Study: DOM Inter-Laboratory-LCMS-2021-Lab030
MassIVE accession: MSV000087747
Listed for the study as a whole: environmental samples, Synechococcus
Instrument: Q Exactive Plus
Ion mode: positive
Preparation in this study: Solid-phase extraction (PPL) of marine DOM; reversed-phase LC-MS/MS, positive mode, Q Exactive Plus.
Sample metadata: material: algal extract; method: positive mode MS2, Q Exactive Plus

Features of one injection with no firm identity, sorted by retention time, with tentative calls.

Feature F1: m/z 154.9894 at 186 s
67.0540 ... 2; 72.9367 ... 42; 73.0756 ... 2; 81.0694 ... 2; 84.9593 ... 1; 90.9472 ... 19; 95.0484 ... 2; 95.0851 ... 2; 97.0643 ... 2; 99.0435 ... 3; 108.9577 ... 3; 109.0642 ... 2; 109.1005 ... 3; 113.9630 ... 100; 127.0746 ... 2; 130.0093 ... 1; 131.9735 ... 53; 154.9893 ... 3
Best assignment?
Reads as inorganic or metal-containing ion. Estimated probability 0.80.

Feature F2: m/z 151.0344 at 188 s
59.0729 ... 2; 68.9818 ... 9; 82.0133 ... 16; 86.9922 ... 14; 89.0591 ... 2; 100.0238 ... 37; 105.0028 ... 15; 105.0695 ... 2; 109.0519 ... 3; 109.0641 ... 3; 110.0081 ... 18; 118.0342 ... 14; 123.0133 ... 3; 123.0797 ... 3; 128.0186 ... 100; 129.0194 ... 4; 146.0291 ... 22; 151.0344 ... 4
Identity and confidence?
Reads as magnesium adduct ion (MgC5H7N2O2+). Estimated probability 0.79.

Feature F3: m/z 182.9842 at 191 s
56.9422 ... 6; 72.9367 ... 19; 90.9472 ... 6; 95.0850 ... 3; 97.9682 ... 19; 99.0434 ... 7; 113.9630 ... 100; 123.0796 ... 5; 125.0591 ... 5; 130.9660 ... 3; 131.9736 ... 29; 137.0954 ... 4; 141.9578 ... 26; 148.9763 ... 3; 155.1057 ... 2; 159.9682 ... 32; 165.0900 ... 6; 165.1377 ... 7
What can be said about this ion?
Reads as iron adduct ion (FeC5H7N2O2+). Estimated probability 0.93.

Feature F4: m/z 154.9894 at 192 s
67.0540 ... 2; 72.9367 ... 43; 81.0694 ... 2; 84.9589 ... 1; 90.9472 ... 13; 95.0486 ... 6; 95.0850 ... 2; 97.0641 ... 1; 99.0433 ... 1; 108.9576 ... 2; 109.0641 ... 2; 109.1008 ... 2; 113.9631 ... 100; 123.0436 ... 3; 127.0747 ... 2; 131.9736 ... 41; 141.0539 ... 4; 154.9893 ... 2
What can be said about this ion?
Reads as inorganic or metal-containing ion. Estimated probability 0.80.

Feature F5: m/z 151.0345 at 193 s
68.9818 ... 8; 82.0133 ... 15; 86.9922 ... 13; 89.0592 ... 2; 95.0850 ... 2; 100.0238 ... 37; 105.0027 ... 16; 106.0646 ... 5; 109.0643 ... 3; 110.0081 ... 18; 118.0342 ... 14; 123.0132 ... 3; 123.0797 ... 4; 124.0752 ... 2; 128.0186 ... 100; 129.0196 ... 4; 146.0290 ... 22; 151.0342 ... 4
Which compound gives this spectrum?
Reads as magnesium adduct ion (MgC5H7N2O2+). Estimated probability 0.79.

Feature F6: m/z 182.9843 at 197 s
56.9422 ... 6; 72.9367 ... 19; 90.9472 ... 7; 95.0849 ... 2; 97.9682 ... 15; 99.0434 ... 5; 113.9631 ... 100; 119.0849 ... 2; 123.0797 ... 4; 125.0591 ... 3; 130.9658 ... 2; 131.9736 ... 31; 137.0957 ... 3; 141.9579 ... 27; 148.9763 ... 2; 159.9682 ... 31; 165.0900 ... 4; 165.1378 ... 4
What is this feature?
Reads as inorganic or metal-containing ion. Estimated probability 0.80.

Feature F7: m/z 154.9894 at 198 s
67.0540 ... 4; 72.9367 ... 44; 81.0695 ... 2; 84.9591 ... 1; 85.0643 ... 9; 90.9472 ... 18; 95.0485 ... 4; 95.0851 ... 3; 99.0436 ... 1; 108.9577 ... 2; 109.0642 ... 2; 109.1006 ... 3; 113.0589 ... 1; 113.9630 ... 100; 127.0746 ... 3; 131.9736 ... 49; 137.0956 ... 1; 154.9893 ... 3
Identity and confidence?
Reads as inorganic or metal-containing ion. Estimated probability 0.80.

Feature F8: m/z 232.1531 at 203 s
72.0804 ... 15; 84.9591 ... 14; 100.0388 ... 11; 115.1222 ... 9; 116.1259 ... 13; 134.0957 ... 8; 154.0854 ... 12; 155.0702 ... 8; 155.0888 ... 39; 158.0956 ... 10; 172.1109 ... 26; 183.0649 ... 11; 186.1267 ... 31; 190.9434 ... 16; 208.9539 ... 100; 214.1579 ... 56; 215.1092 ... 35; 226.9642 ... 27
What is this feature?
Ion formula C11H22NO4+; adduct and structure open. This scan alone may not settle the call.
